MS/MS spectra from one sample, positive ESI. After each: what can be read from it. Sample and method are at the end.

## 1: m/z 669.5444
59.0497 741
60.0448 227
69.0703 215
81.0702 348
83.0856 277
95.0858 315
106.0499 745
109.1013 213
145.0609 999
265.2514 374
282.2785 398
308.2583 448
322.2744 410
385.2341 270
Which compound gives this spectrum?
Likely formula C38H72N2O7 ([M+H]+, ion C38H73N2O7+). This scan alone may not settle the call. RT = 7.3 min.
Fragment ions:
59.0497 = C3H7O+
60.0448 = C2H6NO+
69.0703 = C5H9+
81.0702 = C6H9+
83.0856 = C6H11+
95.0858 = C7H11+
106.0499 = C3H8NO3+
109.1013 = C8H13+
145.0609 = C5H9N2O3+
265.2514 = C18H33O+
282.2785 = C18H36NO+
308.2583 = C19H34NO2+
322.2744 = C20H36NO2+
385.2341 = C19H33N2O6+

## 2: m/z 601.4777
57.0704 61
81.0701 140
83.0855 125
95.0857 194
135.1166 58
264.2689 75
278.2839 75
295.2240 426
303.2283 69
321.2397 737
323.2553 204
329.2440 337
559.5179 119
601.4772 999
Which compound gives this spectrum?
Best ion formula, uncertain: C36H66NaO5+. RT = 7.1 min.
Fragment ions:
57.0704 = C4H9+
81.0701 = C6H9+
83.0855 = C6H11+
95.0857 = C7H11+
295.2240 = C16H32NaO3+
303.2283 = C18H32NaO2+
321.2397 = C18H34NaO3+
323.2553 = C18H36NaO3+
329.2440 = C20H34NaO2+
601.4772 = C36H66NaO5+ (precursor)

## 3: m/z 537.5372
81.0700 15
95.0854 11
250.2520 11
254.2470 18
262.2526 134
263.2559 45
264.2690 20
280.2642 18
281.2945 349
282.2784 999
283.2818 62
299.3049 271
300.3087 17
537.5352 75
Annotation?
Likely N-[2-(hexadecanoylamino)ethyl]hexadecanamide, CCCCCCCCCCCCCCCC(=O)NCCNC(=O)CCCCCCCCCCCCCCC or a close isomer (C34H68N2O2, [M+H]+). Likely class: Fatty Acyls. RT = 7.1 min.
Fragment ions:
262.2526 = C18H32N+
281.2945 = C18H37N2+
282.2784 = C18H36NO+
299.3049 = C18H39N2O+
537.5352 = C34H69N2O2+ (precursor)
Candidates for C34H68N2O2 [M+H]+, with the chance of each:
N-[2-(hexadecanoylamino)ethyl]hexadecanamide, CCCCCCCCCCCCCCCC(=O)NCCNC(=O)CCCCCCCCCCCCCCC (0.71)
none of these (0.29)

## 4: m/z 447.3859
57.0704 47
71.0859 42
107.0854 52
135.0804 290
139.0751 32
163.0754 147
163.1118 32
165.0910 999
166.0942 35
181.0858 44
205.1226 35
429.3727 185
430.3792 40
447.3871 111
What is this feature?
Tentatively Tocopherylquinone, CC1=C(C)C(=O)C(CCC(C)(O)CCCC(C)CCCC(C)CCCC(C)C)=C(C)C1=O or a related isomer (C29H50O3, [M+H]+). Likely class: Prenol lipids. RT = 7.0 min.
Fragment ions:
57.0704 = C4H9+
71.0859 = C5H11+
107.0854 = C8H11+
135.0804 = C9H11O+
163.0754 = C10H11O2+
165.0910 = C10H13O2+
181.0858 = C10H13O3+
429.3727 = C29H49O2+
447.3871 = C29H51O3+ (precursor)
Candidates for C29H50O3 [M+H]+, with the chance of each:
Tocopherylquinone, CC1=C(C)C(=O)C(CCC(C)(O)CCCC(C)CCCC(C)CCCC(C)C)=C(C)C1=O (0.50)
CC1=C(C)C(=O)C2(CCC(C)CCCC(C)CCCC(C)CCCC(C)C)OC2(C)C1=O (0.06)
CC1=C(C)C2=C(CCC(C)(CCCC(C)CCCC(C)CCCC(C)C)O2)C(C)(O)C1=O (0.06)
Cc1c(O)c(C)c2c(c1CO)OC(C)(CCCC(C)CCCC(C)CCCC(C)C)CC2 (0.05)
CC1=C(C)C(C)(O)C(=O)C2=C1OC(C)(CCCC(C)CCCC(C)CCCC(C)C)CC2 (0.04)
none of these (0.29)

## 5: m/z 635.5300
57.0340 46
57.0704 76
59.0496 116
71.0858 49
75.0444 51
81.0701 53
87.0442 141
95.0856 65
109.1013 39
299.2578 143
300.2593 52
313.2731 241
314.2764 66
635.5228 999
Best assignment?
Low-mass fragments fit 109.1013 C8H13+, 95.0856 C7H11+, 87.0442 C4H7O2+, 81.0701 C6H9+, 75.0444 C3H7O2+, 71.0858 C5H11+, 59.0496 C3H7O+, 57.0704 C4H9+, 57.0340 C3H5O+. RT = 7.4 min

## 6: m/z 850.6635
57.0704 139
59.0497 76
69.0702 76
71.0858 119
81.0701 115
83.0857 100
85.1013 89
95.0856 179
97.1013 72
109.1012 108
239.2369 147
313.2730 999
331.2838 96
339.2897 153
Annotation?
Tentatively the lipid PC 42:3 (C50H94NO8P, [M+H-H2O]+). This scan alone may not settle the call. RT = 7.4 min.
Fragment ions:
57.0704 = C4H9+
59.0497 = C3H7O+
69.0702 = C5H9+
71.0858 = C5H11+
81.0701 = C6H9+
83.0857 = C6H11+
85.1013 = C6H13+
95.0856 = C7H11+
97.1013 = C7H13+
109.1012 = C8H13+
239.2369 = C16H31O+
313.2730 = C19H37O3+
331.2838 = C19H39O4+
339.2897 = C21H39O3+

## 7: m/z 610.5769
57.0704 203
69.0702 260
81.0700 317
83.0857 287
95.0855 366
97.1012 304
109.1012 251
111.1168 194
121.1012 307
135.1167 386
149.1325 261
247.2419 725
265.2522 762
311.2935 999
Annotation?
Tentatively 2-[(Z)-octadec-9-enoyl]oxyethyl octadecanoate, CCCCCCCCC=CCCCCCCCC(=O)OCCOC(=O)CCCCCCCCCCCCCCCCC or a related isomer (C38H72O4, [M+NH4]+). Likely class: Fatty Acyls. RT = 7.3 min.
Fragment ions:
57.0704 = C4H9+
69.0702 = C5H9+
81.0700 = C6H9+
83.0857 = C6H11+
95.0855 = C7H11+
97.1012 = C7H13+
109.1012 = C8H13+
111.1168 = C8H15+
149.1325 = C11H17+
247.2419 = C18H31+
265.2522 = C18H33O+
311.2935 = C20H39O2+

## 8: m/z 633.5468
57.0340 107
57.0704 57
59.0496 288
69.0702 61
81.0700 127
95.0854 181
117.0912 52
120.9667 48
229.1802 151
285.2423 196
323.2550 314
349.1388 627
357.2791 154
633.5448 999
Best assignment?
Best ion formula, uncertain: C40H73O5+. This scan alone may not settle the call. RT = 7.0 min

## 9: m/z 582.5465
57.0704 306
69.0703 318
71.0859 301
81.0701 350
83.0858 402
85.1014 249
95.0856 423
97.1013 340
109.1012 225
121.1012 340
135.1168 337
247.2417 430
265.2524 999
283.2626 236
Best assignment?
Tentatively 7-[(Z)-icos-11-enoyl]oxyhexadecanoic acid, CCCCCCCCC=CCCCCCCCCCC(=O)OC(CCCCCCCCC)CCCCCC(=O)O or a related isomer (C36H68O4, [M+NH4]+). Likely class: Fatty Acyls. RT = 7.4 min.
Fragment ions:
57.0704 = C4H9+
69.0703 = C5H9+
71.0859 = C5H11+
81.0701 = C6H9+
83.0858 = C6H11+
85.1014 = C6H13+
95.0856 = C7H11+
97.1013 = C7H13+
109.1012 = C8H13+
247.2417 = C18H31+
265.2524 = C18H33O+
283.2626 = C18H35O2+

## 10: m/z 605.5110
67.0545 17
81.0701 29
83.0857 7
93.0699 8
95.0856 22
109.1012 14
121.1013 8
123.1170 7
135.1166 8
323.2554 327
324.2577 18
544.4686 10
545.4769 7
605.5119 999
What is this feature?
Best ion formula, uncertain: C38H69O5+. This ion alone may not settle the call. RT = 7.2 min

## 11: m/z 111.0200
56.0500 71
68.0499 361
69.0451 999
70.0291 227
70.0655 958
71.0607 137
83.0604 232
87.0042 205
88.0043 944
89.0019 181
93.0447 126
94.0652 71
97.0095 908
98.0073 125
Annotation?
No annotation. RT = 7.2 min

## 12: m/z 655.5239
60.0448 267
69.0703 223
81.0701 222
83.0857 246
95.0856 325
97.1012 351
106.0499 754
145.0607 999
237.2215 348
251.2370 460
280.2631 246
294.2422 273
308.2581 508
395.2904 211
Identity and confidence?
Likely formula C37H70N2O7 ([M+H]+, ion C37H71N2O7+). RT = 7.1 min.
Fragment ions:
60.0448 = C2H6NO+
69.0703 = C5H9+
81.0701 = C6H9+
83.0857 = C6H11+
95.0856 = C7H11+
97.1012 = C7H13+
106.0499 = C3H8NO3+
145.0607 = C5H9N2O3+
237.2215 = C16H29O+
251.2370 = C17H31O+
280.2631 = C18H34NO+
294.2422 = C18H32NO2+
308.2581 = C19H34NO2+
395.2904 = C22H39N2O4+
Candidates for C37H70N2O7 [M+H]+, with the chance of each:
CC(C)CCCCCCCCCCCC(=O)OC(CCCCCCCCCCCC(C)C)CC(=O)NCC(=O)NC(CO)C(=O)O (0.30)
NAGlySer 15:0/17:0, CCCCCCCCCCCCCCC(=O)OC(CCCCCCCC)CCCCCCCC(=O)NCC(=O)NC(CO)C(=O)O (0.03)
none of these (0.67)

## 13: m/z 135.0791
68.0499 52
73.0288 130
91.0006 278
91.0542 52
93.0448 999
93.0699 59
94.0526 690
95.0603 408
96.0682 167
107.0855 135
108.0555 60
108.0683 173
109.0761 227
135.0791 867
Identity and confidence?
Best ion formula, uncertain: C9H11O+. Possibly formed in the source. Much of the strong signal is not assigned to this ion. RT = 7.1 min

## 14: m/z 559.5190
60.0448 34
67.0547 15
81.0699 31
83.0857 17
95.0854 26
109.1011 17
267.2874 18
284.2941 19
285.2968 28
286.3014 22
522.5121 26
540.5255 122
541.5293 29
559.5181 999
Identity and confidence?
Best ion formula, uncertain: C36H67N2O2+. This scan alone may not settle the call. RT = 7.2 min

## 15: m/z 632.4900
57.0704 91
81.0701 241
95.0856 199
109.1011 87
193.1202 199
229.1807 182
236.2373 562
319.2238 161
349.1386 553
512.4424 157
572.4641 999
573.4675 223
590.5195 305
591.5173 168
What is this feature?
Low-mass fragments fit 109.1011 C8H13+, 95.0856 C7H11+, 81.0701 C6H9+, 57.0704 C4H9+. RT = 7.1 min

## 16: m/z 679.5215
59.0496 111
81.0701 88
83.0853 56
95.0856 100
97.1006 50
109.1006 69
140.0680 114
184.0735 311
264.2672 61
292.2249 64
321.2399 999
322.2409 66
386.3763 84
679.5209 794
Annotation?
Low-mass fragments fit 95.0856 C7H11+, 83.0853 C6H11+, 81.0701 C6H9+, 59.0496 C3H7O+. RT = 7.4 min

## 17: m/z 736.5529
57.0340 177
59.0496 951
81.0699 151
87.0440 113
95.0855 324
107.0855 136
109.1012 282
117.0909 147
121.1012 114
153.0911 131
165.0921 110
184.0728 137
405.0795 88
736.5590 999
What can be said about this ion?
Tentative formulas, best first: C46H74NO6+ (93% of fragment height). Low-mass fragments fit 109.1012 C8H13+, 107.0855 C8H11+, 95.0855 C7H11+, 87.0440 C4H7O2+, 81.0699 C6H9+, 59.0496 C3H7O+, 57.0340 C3H5O+. RT = 7.1 min

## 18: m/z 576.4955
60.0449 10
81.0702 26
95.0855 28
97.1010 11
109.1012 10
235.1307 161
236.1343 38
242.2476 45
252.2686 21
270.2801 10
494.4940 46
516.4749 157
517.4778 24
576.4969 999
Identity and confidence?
Likely formula C34H67NO4 ([M+Na]+, ion C34H67NNaO4+). RT = 7.4 min.
Fragment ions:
60.0449 = C2H6NO+
81.0702 = C6H9+
95.0855 = C7H11+
97.1010 = C7H13+
109.1012 = C8H13+
235.1307 = C12H20NaO3+
242.2476 = C15H32NO+
252.2686 = C17H34N+
270.2801 = C17H36NO+
494.4940 = C32H64NO2+
516.4749 = C32H63NNaO2+
576.4969 = C34H67NNaO4+ (precursor)

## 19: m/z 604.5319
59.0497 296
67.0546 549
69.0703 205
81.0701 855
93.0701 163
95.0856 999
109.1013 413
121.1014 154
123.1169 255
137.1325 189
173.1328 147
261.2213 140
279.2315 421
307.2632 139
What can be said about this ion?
Likely formula C38H66O4 ([M+NH4]+, ion C38H70NO4+). RT = 7.4 min.
Fragment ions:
59.0497 = C3H7O+
67.0546 = C5H7+
69.0703 = C5H9+
81.0701 = C6H9+
93.0701 = C7H9+
95.0856 = C7H11+
109.1013 = C8H13+
123.1169 = C9H15+
137.1325 = C10H17+
173.1328 = C13H17+
261.2213 = C18H29O+
279.2315 = C18H31O2+
307.2632 = C20H35O2+

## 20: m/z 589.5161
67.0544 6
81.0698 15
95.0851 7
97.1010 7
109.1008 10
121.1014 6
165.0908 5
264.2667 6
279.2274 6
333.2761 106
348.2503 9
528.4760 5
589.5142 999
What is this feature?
Tentatively 12-hexadecanoyloxyicosanoic acid, CCCCCCCCCCCCCCCC(=O)OC(CCCCCCCC)CCCCCCCCCCC(=O)O or a related isomer (C36H70O4, [M+Na]+). Likely class: Fatty Acyls. RT = 7.4 min.
Fragment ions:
67.0544 = C5H7+
81.0698 = C6H9+
95.0851 = C7H11+
97.1010 = C7H13+
109.1008 = C8H13+
165.0908 = C10H13O2+
279.2274 = C16H32NaO2+
333.2761 = C20H38NaO2+
589.5142 = C36H70NaO4+ (precursor)
Candidates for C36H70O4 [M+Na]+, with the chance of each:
12-hexadecanoyloxyicosanoic acid, CCCCCCCCCCCCCCCC(=O)OC(CCCCCCCC)CCCCCCCCCCC(=O)O (0.11)
9-hexadecanoyloxyicosanoic acid, CCCCCCCCCCCCCCCC(=O)OC(CCCCCCCCCCC)CCCCCCCC(=O)O (0.09)
CCCCCCCCCCCCCCCC(=O)OC(O)(O)C=C(C)CCCC(C)CCCC(C)CCCC(C)C (0.06)
3-hexadecanoyloxybutyl hexadecanoate, CCCCCCCCCCCCCCCC(=O)OCCC(C)OC(=O)CCCCCCCCCCCCCCC (0.06)
5-hexadecanoyloxyicosanoic acid, CCCCCCCCCCCCCCCC(=O)OC(CCCCCCCCCCCCCCC)CCCC(=O)O (0.05)
none of these (0.63)

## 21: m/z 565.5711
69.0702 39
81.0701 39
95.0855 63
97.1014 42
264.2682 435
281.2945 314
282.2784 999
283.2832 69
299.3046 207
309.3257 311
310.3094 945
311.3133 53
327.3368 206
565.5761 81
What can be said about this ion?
Likely N-[2-(hexadecanoylamino)ethyl]octadecanamide, CCCCCCCCCCCCCCCCCC(=O)NCCNC(=O)CCCCCCCCCCCCCCC or a close isomer (C36H72N2O2, [M+H]+). RT = 7.2 min.
Fragment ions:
95.0855 = C7H11+
97.1014 = C7H13+
264.2682 = C18H34N+
281.2945 = C18H37N2+
282.2784 = C18H36NO+
299.3046 = C18H39N2O+
309.3257 = C20H41N2+
310.3094 = C20H40NO+
327.3368 = C20H43N2O+
Candidates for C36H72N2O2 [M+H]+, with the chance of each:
N-[2-(hexadecanoylamino)ethyl]octadecanamide, CCCCCCCCCCCCCCCCCC(=O)NCCNC(=O)CCCCCCCCCCCCCCC (0.72)
none of these (0.28)

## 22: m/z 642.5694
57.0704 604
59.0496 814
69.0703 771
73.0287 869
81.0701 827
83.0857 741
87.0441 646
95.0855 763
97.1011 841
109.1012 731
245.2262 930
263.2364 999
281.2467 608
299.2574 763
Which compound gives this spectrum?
Low-mass fragments fit 109.1012 C8H13+, 97.1011 C7H13+, 95.0855 C7H11+, 87.0441 C4H7O2+, 83.0857 C6H11+, 81.0701 C6H9+, 73.0287 C3H5O2+, 69.0703 C5H9+, 59.0496 C3H7O+, 57.0704 C4H9+. RT = 7.0 min

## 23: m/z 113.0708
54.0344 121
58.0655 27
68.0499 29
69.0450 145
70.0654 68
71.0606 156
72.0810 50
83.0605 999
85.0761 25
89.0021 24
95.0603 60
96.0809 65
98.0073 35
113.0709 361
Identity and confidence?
Likely formula C5H8N2O ([M+H]+, ion C5H9N2O+). RT = 7.2 min.
Fragment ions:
54.0344 = C3H4N+
69.0450 = C3H5N2+
70.0654 = C4H8N+
71.0606 = C3H7N2+
83.0605 = C4H7N2+
95.0603 = C5H7N2+
113.0709 = C5H9N2O+ (precursor)

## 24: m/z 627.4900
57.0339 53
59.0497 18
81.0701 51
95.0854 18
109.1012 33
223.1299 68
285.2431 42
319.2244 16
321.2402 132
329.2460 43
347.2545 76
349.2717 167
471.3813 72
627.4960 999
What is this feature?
Likely formula C38H68O5 ([M+Na]+, ion C38H68NaO5+). RT = 7.1 min.
Fragment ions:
57.0339 = C3H5O+
59.0497 = C3H7O+
81.0701 = C6H9+
95.0854 = C7H11+
109.1012 = C8H13+
223.1299 = C11H20NaO3+
285.2431 = C17H33O3+
347.2545 = C20H36NaO3+
627.4960 = C38H68NaO5+ (precursor)

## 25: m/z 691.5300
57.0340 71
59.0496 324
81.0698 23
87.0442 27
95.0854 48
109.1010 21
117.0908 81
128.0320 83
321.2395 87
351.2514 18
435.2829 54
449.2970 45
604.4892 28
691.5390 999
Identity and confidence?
Low-mass fragments fit 109.1010 C8H13+, 95.0854 C7H11+, 87.0442 C4H7O2+, 81.0698 C6H9+, 59.0496 C3H7O+, 57.0340 C3H5O+. RT = 7.4 min

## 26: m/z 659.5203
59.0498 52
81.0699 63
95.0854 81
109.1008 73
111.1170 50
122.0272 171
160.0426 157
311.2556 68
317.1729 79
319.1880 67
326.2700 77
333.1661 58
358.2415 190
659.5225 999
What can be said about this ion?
Best ion formula, uncertain: C39H72NaO6+. This scan alone may not settle the call. RT = 7.1 min.
Fragment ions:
59.0498 = C3H7O+
81.0699 = C6H9+
95.0854 = C7H11+
109.1008 = C8H13+
111.1170 = C8H15+
659.5225 = C39H72NaO6+ (precursor)

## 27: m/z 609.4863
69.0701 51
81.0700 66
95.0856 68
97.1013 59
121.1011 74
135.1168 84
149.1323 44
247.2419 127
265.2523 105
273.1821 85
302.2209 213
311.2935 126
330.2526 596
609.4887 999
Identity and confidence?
Tentatively the lipid FA 36:5;O2 ethyl ester (C38H66O4, [M+Na]+). This ion alone may not settle the call. RT = 7.4 min.
Fragment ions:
69.0701 = C5H9+
81.0700 = C6H9+
95.0856 = C7H11+
97.1013 = C7H13+
149.1323 = C11H17+
247.2419 = C18H31+
265.2523 = C18H33O+
273.1821 = C16H26NaO2+
311.2935 = C20H39O2+
609.4887 = C38H66NaO4+ (precursor)

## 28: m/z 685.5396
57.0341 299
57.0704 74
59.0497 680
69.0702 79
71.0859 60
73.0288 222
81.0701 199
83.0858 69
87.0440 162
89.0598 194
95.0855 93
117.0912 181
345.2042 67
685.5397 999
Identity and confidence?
Low-mass fragments fit 95.0855 C7H11+, 89.0598 C4H9O2+, 87.0440 C4H7O2+, 83.0858 C6H11+, 81.0701 C6H9+, 73.0288 C3H5O2+, 71.0859 C5H11+, 69.0702 C5H9+, 59.0497 C3H7O+, 57.0704 C4H9+, 57.0341 C3H5O+. Commonly read as 89.0598 (polyethylene glycol unit), though other structures fit. RT = 7.3 min

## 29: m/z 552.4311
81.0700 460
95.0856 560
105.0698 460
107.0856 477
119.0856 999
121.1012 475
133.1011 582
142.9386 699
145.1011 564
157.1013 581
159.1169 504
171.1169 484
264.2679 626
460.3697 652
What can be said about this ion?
Low-mass fragments fit 171.1169 C13H15+, 159.1169 C12H15+, 157.1013 C12H13+, 145.1011 C11H13+, 119.0856 C9H11+, 107.0856 C8H11+, 105.0698 C8H9+, 95.0856 C7H11+, 81.0700 C6H9+. RT = 7.2 min

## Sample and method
Organism: Homo sapiens
Acquired on: Q Exactive
Method: C18 positive ESI, Q Exactive
Material: feces
Clinical group: healthy
Extract: ethanol-water (9:1)
Dataset: Amerindians UrbanizationGradient
Tags: feces, urine, skin, urban
MassIVE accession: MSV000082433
